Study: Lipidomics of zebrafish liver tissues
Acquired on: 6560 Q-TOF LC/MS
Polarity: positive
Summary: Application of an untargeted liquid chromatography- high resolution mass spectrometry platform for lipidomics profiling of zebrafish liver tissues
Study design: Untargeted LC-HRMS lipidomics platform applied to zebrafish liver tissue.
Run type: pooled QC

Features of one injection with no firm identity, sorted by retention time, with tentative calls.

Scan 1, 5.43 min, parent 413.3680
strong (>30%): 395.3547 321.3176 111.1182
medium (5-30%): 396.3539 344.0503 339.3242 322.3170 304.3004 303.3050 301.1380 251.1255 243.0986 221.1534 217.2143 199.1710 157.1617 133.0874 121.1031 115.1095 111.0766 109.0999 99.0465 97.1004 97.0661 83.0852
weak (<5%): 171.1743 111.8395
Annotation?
The ion is C25H49O4+. A better scan would help confirm this.

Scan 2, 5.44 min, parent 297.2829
strong (>30%): 135.1164 [C10H15+ (C9H22O2 lost)] 121.1005 [C9H13+ (C10H24O2 lost)] 107.0863 [C8H11+ (C11H26O2 lost)] 93.0687 [C7H9+] 83.0863 [C6H11+] 71.0858 [C5H11+] 69.0708 [C5H9+] 67.0538 [C5H7+]
medium (5-30%): 281.0526 111.0795 [C7H11O+ (C12H26O lost)] 109.1023 85.1013 [C6H13+] 81.0704 [C6H9+] 73.0670
Which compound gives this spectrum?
Probably FA 18:1 methyl ester, C19H36O2, as [M+H]+. (p = 0.77)

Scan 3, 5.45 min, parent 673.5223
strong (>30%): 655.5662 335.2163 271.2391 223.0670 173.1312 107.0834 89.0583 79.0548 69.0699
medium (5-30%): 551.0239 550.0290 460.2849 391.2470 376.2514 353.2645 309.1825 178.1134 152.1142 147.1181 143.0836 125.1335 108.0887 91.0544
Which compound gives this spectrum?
By mass alone: 91.0544 C7H7+, 79.0548 C6H7+, 69.0699 C5H9+.

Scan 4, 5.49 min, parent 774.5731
strong (>30%): 774.5620 [C42H81NO9P+ precursor] 184.0739 [C5H15NO4P+]
medium (5-30%): 724.1367 715.4208 591.4341 205.1008 [C16H13+] 176.1172 71.0736
weak (<5%): 729.5400 547.4387 [C34H59O5+]
What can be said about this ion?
Probably PC 34:2;O, C42H80NO9P, as [M+H]+. (p = 0.74)

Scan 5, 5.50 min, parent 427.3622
strong (>30%): 165.0901 [C10H13O2+] 69.0700 [C5H9+]
medium (5-30%): 357.2751 300.0043 289.2300 268.1275 206.1245 205.1186 191.0982 166.0966 149.1329 [C11H17+] 123.1177 [C9H15+] 111.1169 [C8H15+] 97.1003 [C7H13+] 95.0852 [C7H11+] 84.0901 83.0834
weak (<5%): 283.1374 204.1169
Annotation?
Likely formula C29H46O2 ([M+H]+, ion C29H47O2+). Likely class: Prenol lipids. (p = 0.77).
Ranked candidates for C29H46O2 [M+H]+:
35% CC(C)=CCCC(C)=CCCC(C)CCCC1(C)CCc2c(C)c(O)c(C)c(C)c2O1
5% C=CC(C(C)CCC=C(C)CCCC(C)C)C1(C)CCc2c(C)c(O)c(C)c(C)c2O1
4% Cc1c(C)c2c(c(C)c1O)CCC(C)(CCCC(C)CC=CC(C)C=CCC(C)C)O2
56% not listed

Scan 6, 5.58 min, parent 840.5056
strong (>30%): 840.4951 [C42H76NNaO12P+ precursor]
medium (5-30%): 782.4241 781.4195 657.4266 642.0795 547.2679 [C26H44O10P+] 536.3354 [C26H51NO8P+] 283.1735 [C12H27O7+] 232.1833 184.0730 86.0981
weak (<5%): 780.4034 457.2300 185.0735 184.1656 162.9527
What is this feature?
Best ion formula, uncertain: C42H76NNaO12P+. (p = 0.51)

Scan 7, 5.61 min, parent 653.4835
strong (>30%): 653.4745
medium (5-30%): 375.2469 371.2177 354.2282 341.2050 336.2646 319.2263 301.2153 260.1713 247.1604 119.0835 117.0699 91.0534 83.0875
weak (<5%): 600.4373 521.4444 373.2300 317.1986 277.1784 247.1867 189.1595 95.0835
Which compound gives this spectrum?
By mass alone: 117.0699 C9H9+, 91.0534 C7H7+.

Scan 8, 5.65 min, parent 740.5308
strong (>30%): 740.5244 [C41H75NO8P+ precursor] 723.4866 597.5130 597.4880 184.0741 [C5H15NO4P+] 97.0992
medium (5-30%): 598.4899 439.2667 421.2669 315.3427 255.1380 [C17H19O2+] 143.0357 [C9H5NO+•]
weak (<5%): 705.1635
Which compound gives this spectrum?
Likely formula C41H75NO8P ([M]+, ion C41H75NO8P+). (p = 0.75)

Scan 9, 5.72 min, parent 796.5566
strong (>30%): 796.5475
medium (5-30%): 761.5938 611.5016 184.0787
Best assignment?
Best ion formula, uncertain: C44H79NO9P+.

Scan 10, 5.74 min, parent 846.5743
strong (>30%): 846.5628 [C48H81NO9P+ precursor] 184.0731 [C5H15NO4P+]
weak (<5%): 104.1037
Best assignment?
Probably PC 40:8;O, C48H80NO9P, as [M+H]+. (p = 0.72)

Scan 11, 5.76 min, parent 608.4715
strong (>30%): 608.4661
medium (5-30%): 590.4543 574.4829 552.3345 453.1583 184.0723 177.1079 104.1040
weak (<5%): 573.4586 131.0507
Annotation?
Probably LPC 24:0, C32H66NO7P, as [M+H]+.

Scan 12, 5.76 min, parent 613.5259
strong (>30%): 613.5179 [C40H69O4+ precursor] 327.2889 [C20H39O3+] 123.1162 [C9H15+] 81.0697 [C6H9+] 69.0694 [C5H9+]
medium (5-30%): 595.4740 416.2681 415.2523 401.2316 341.3006 301.2112 275.1900 265.1938 [C20H25+] 247.1669 203.1779 [C15H23+] 189.1647 [C14H21+] 175.1482 [C13H19+] 133.1029 133.0844 95.0862 [C7H11+] 89.0605 83.0852 [C6H11+] 79.0541 [C6H7+]
weak (<5%): 313.2760
What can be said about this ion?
Best ion formula, uncertain: C40H69O4+. A better scan would help confirm this. (p = 0.77)

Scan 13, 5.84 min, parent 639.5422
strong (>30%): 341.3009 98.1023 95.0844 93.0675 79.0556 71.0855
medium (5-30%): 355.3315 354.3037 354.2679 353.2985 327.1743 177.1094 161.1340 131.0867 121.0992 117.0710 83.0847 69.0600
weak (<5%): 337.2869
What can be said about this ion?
Best ion formula, uncertain: C42H71O4+.

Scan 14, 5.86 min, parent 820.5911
strong (>30%): 820.5834 [C47H83NO8P+ precursor]
medium (5-30%): 814.5416 184.0726 [C5H15NO4P+]
weak (<5%): 763.5315 762.5451 [C44H77NO7P+ (C3H6O lost)] 729.4350 612.4903 519.3437 [C27H52O7P+] 133.0833
Identity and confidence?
Best ion formula, uncertain: C47H83NO8P+. Likely class: Glycerophospholipids. (p = 0.82)

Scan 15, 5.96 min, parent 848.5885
strong (>30%): 848.5862 [C48H83NO9P+ precursor] 184.0727 [C5H15NO4P+]
medium (5-30%): 842.5535 805.0505 789.5099 [C45H74O9P+ (C3H9N lost)] 784.4875 664.5483 659.4966 623.5010 526.3297 [C28H49NO6P+] 507.3646 [C30H51O6+] 309.2778 [C20H37O2+] 199.1311 185.0750 98.9845 [H4O4P+] 86.0970 [C5H12N+]
weak (<5%): 502.3322
Annotation?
Likely formula C48H82NO9P ([M+H]+, ion C48H83NO9P+). Likely class: Glycerophospholipids. (p = 0.77)
